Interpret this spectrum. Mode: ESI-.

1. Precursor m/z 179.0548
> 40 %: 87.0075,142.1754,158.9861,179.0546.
Best ion formula, uncertain: C6H11O6-. Eluted at 100 s. CE 35.

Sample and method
Organism: Mus musculus
MS platform: Thermo Q Exactive Orbitrap
Material: placenta
Genotype: wild type
Method: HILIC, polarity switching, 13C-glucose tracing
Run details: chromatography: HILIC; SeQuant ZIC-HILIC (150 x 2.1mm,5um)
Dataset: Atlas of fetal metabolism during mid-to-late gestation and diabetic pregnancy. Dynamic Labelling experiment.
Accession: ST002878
